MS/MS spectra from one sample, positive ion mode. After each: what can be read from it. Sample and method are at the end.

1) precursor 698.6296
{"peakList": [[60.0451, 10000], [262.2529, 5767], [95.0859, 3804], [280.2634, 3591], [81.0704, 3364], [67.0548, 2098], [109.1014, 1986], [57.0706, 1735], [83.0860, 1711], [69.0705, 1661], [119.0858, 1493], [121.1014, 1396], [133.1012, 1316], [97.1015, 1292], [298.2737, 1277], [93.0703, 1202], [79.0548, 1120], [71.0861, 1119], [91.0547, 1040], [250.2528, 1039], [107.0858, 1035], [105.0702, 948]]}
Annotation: By mass alone: 119.0858 C9H11+, 109.1014 C8H13+, 107.0858 C8H11+, 105.0702 C8H9+, 97.1015 C7H13+, 95.0859 C7H11+, 93.0703 C7H9+, 91.0547 C7H7+, 83.0860 C6H11+, 81.0704 C6H9+, 79.0548 C6H7+, 71.0861 C5H11+, 69.0705 C5H9+, 67.0548 C5H7+. No confident formula. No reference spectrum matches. It comes off at 459 s.

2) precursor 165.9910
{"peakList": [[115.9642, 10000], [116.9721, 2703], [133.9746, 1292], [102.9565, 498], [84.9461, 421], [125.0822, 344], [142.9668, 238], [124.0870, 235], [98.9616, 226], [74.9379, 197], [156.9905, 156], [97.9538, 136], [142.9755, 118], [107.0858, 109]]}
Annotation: Likely inorganic or metal-containing ion. It comes off at 461 s.

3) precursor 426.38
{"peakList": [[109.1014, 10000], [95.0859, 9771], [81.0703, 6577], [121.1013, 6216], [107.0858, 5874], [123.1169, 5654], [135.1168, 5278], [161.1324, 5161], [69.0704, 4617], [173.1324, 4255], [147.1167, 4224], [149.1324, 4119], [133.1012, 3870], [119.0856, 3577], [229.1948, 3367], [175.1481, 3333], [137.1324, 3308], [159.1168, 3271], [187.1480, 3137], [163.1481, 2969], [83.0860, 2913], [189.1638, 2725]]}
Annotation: By mass alone: 173.1324 C13H17+, 163.1481 C12H19+, 161.1324 C12H17+, 159.1168 C12H15+, 149.1324 C11H17+, 147.1167 C11H15+, 137.1324 C10H17+, 135.1168 C10H15+, 123.1169 C9H15+, 119.0856 C9H11+, 109.1014 C8H13+, 107.0858 C8H11+, 95.0859 C7H11+, 83.0860 C6H11+, 81.0703 C6H9+, 69.0704 C5H9+. No confident formula. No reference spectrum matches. It comes off at 461 s.

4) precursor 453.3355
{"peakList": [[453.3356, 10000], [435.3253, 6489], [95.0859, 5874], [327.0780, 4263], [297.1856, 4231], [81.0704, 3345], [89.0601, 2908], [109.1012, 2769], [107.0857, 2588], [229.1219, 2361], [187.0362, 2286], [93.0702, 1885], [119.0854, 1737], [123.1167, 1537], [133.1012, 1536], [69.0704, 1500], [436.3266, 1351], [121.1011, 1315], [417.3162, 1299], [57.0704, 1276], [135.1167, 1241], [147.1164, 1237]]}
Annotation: By mass alone: 135.1167 C10H15+, 123.1167 C9H15+, 119.0854 C9H11+, 109.1012 C8H13+, 107.0857 C8H11+, 95.0859 C7H11+, 93.0702 C7H9+, 89.0601 C4H9O2+, 81.0704 C6H9+, 69.0704 C5H9+, 57.0704 C4H9+. No confident formula. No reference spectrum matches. It comes off at 461 s.

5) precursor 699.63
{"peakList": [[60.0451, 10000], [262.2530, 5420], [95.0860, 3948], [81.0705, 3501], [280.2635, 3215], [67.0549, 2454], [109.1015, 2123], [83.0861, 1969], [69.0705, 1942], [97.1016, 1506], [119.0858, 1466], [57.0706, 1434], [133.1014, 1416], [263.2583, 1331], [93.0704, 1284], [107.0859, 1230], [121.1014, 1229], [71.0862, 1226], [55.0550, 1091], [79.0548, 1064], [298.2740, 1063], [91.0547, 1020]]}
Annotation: By mass alone: 119.0858 C9H11+, 109.1015 C8H13+, 107.0859 C8H11+, 97.1016 C7H13+, 95.0860 C7H11+, 93.0704 C7H9+, 91.0547 C7H7+, 83.0861 C6H11+, 81.0705 C6H9+, 79.0548 C6H7+, 71.0862 C5H11+, 69.0705 C5H9+, 67.0549 C5H7+. No confident formula. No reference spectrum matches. It comes off at 462 s.

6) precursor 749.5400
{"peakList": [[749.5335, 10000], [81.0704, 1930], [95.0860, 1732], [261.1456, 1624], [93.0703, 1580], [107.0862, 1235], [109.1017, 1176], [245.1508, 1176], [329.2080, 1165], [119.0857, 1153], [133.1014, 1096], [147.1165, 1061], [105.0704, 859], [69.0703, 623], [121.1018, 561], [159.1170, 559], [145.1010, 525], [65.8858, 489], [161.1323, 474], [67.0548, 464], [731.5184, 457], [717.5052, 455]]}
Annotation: By mass alone: 161.1323 C12H17+, 159.1170 C12H15+, 145.1010 C11H13+, 119.0857 C9H11+, 109.1017 C8H13+, 107.0862 C8H11+, 105.0704 C8H9+, 95.0860 C7H11+, 93.0703 C7H9+, 81.0704 C6H9+, 69.0703 C5H9+, 67.0548 C5H7+. No confident formula. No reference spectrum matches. It comes off at 462 s.

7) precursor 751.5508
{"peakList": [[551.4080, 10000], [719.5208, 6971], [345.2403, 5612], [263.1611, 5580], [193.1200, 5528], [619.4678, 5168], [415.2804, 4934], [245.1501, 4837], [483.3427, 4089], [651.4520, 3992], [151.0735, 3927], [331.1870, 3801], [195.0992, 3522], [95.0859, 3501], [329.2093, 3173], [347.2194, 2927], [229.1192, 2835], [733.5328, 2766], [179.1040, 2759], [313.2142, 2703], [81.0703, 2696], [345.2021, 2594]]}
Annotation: By mass alone: 95.0859 C7H11+, 81.0703 C6H9+. No confident formula. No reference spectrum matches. It comes off at 462 s.

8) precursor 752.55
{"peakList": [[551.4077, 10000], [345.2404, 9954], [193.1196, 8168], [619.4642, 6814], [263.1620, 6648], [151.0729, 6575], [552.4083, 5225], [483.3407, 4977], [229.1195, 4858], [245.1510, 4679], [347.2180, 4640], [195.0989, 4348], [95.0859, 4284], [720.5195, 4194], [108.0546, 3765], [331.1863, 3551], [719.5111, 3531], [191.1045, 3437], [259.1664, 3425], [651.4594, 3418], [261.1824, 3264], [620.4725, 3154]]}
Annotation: By mass alone: 95.0859 C7H11+. No confident formula. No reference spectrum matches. It comes off at 462 s.

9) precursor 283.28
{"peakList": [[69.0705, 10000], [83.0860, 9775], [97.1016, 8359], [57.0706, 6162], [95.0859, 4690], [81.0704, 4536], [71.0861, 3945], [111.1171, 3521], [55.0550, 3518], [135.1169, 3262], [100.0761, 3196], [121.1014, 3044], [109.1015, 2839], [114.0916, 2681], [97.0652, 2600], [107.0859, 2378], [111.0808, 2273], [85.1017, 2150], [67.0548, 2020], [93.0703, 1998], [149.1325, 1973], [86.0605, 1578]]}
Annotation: By mass alone: 83.0860 C6H11+, 81.0704 C6H9+, 71.0861 C5H11+, 69.0705 C5H9+, 67.0548 C5H7+. No confident formula. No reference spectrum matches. It comes off at 462 s.

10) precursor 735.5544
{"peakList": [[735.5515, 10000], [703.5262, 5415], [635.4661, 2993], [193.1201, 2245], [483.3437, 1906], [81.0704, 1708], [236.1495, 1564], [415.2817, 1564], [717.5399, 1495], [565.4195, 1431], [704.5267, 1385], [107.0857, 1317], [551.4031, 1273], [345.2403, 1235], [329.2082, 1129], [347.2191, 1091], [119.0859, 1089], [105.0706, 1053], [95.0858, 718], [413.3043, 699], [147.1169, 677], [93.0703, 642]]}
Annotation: By mass alone: 147.1169 C11H15+, 119.0859 C9H11+, 107.0857 C8H11+, 105.0706 C8H9+, 95.0858 C7H11+, 93.0703 C7H9+, 81.0704 C6H9+. No confident formula. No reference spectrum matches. It comes off at 463 s.

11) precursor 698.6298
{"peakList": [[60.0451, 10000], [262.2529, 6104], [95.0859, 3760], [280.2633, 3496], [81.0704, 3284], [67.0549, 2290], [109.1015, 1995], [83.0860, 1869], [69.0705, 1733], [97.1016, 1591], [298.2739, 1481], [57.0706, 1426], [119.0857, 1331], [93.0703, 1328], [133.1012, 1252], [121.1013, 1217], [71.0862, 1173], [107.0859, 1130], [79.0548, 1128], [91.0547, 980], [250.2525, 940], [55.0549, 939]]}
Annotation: By mass alone: 119.0857 C9H11+, 109.1015 C8H13+, 107.0859 C8H11+, 97.1016 C7H13+, 95.0859 C7H11+, 93.0703 C7H9+, 91.0547 C7H7+, 83.0860 C6H11+, 81.0704 C6H9+, 79.0548 C6H7+, 71.0862 C5H11+, 69.0705 C5H9+, 67.0549 C5H7+. No confident formula. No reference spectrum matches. It comes off at 463 s.

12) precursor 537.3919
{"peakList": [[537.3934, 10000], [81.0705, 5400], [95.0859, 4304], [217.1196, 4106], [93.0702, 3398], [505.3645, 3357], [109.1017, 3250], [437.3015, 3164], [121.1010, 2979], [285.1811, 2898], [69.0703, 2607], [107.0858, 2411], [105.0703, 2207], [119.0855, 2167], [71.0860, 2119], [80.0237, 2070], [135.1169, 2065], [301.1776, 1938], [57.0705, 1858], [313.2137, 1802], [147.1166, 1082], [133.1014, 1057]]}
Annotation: By mass alone: 147.1166 C11H15+, 135.1169 C10H15+, 119.0855 C9H11+, 109.1017 C8H13+, 107.0858 C8H11+, 105.0703 C8H9+, 95.0859 C7H11+, 93.0702 C7H9+, 81.0705 C6H9+, 71.0860 C5H11+, 69.0703 C5H9+, 57.0705 C4H9+. No confident formula. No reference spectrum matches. It comes off at 463 s.

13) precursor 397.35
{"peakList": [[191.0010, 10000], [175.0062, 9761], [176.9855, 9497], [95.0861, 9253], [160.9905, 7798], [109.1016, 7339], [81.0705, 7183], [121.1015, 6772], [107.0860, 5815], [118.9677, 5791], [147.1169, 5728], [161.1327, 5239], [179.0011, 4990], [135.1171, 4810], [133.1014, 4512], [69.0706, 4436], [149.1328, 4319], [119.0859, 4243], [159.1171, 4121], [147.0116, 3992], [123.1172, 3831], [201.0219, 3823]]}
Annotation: By mass alone: 161.1327 C12H17+, 159.1171 C12H15+, 149.1328 C11H17+, 147.1169 C11H15+, 135.1171 C10H15+, 123.1172 C9H15+, 119.0859 C9H11+, 109.1016 C8H13+, 107.0860 C8H11+, 95.0861 C7H11+, 81.0705 C6H9+. No confident formula. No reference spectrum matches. It comes off at 465 s.

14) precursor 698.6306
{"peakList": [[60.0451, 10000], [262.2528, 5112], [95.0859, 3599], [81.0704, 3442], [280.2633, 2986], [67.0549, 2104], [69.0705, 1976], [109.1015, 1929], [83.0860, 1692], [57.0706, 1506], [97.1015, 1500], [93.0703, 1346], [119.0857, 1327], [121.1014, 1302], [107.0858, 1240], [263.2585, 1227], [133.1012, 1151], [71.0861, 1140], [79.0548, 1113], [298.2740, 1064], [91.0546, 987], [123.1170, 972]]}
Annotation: By mass alone: 123.1170 C9H15+, 119.0857 C9H11+, 109.1015 C8H13+, 107.0858 C8H11+, 97.1015 C7H13+, 95.0859 C7H11+, 93.0703 C7H9+, 91.0546 C7H7+, 83.0860 C6H11+, 81.0704 C6H9+, 79.0548 C6H7+, 71.0861 C5H11+, 69.0705 C5H9+, 67.0549 C5H7+. No confident formula. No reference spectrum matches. It comes off at 465 s.

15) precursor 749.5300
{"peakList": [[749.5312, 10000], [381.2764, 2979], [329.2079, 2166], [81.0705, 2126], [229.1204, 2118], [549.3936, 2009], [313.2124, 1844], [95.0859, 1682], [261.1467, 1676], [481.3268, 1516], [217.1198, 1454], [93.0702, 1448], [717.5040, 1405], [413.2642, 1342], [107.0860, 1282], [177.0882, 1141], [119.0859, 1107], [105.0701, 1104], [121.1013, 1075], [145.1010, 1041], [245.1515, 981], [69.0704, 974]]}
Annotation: By mass alone: 145.1010 C11H13+, 119.0859 C9H11+, 107.0860 C8H11+, 105.0701 C8H9+, 95.0859 C7H11+, 93.0702 C7H9+, 81.0705 C6H9+, 69.0704 C5H9+. No confident formula. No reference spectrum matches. It comes off at 466 s.

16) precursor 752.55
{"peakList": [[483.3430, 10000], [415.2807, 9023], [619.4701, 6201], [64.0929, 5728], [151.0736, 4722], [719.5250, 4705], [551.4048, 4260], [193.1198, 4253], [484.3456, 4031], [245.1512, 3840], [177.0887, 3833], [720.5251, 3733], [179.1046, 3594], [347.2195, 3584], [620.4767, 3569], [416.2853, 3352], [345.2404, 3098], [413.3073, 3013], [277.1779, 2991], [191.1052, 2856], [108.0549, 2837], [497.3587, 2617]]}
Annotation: No confident formula. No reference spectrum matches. It comes off at 466 s.

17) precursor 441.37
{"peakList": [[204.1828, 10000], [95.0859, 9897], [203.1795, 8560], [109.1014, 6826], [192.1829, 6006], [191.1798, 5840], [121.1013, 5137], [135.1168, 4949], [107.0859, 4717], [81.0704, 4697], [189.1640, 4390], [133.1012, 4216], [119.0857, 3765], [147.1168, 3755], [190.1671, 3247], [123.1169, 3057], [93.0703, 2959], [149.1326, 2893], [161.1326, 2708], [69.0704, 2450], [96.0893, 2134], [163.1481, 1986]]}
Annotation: By mass alone: 163.1481 C12H19+, 161.1326 C12H17+, 149.1326 C11H17+, 147.1168 C11H15+, 135.1168 C10H15+, 123.1169 C9H15+, 119.0857 C9H11+, 109.1014 C8H13+, 107.0859 C8H11+, 95.0859 C7H11+, 93.0703 C7H9+, 81.0704 C6H9+, 69.0704 C5H9+. No confident formula. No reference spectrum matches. It comes off at 466 s.

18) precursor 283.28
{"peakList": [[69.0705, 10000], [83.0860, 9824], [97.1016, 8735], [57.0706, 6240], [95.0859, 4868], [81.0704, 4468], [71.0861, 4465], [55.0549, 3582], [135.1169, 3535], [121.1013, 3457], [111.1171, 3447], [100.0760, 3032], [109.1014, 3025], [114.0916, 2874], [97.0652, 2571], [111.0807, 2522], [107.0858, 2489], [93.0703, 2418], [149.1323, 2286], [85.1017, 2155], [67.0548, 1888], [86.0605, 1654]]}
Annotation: By mass alone: 83.0860 C6H11+, 81.0704 C6H9+, 71.0861 C5H11+, 69.0705 C5H9+, 67.0548 C5H7+. No confident formula. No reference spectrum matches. It comes off at 466 s.

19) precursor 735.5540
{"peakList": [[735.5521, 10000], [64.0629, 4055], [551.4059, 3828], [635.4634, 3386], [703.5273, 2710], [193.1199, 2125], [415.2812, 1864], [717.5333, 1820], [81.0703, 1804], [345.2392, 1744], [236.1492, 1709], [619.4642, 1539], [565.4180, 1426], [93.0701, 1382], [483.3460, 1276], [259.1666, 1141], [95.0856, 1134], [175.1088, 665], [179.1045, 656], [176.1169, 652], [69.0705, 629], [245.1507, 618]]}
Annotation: By mass alone: 95.0856 C7H11+, 93.0701 C7H9+, 81.0703 C6H9+, 69.0705 C5H9+. No confident formula. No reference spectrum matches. It comes off at 466 s.

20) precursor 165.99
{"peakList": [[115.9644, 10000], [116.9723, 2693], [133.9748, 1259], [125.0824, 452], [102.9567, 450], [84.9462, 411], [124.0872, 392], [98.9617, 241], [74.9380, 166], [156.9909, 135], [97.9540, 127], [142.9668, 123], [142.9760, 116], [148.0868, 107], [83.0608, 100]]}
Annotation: Likely inorganic or metal-containing ion. It comes off at 467 s.

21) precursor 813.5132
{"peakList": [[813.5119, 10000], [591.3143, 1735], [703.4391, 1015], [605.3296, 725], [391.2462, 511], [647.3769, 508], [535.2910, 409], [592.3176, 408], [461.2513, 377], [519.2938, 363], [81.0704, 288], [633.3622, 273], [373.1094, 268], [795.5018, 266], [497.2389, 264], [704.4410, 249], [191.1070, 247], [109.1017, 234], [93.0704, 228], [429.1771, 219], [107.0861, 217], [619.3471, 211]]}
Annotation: By mass alone: 109.1017 C8H13+, 107.0861 C8H11+, 93.0704 C7H9+, 81.0704 C6H9+. No confident formula. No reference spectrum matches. It comes off at 467 s.

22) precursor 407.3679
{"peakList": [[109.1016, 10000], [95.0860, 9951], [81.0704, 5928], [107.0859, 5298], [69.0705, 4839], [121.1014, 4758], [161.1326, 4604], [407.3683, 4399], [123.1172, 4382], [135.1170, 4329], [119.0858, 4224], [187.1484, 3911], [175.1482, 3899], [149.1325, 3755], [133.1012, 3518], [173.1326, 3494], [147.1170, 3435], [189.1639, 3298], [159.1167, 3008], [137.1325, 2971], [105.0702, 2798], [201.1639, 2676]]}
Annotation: By mass alone: 173.1326 C13H17+, 161.1326 C12H17+, 159.1167 C12H15+, 149.1325 C11H17+, 147.1170 C11H15+, 137.1325 C10H17+, 135.1170 C10H15+, 123.1172 C9H15+, 119.0858 C9H11+, 109.1016 C8H13+, 107.0859 C8H11+, 105.0702 C8H9+, 95.0860 C7H11+, 81.0704 C6H9+, 69.0705 C5H9+. No confident formula. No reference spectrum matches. It comes off at 468 s.

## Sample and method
Species: Euphorbiaceae
Mass spectrometer: Q-Exactive Plus
Preparation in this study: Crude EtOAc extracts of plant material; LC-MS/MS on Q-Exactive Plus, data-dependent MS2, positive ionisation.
Method: Q-Exactive Plus, ddMS2, positive mode
Setting: New Caledonia
Material: plant crude extract
Extract: ethyl acetate
Dataset: New Caledonian Euphorbiaceae part2
MassIVE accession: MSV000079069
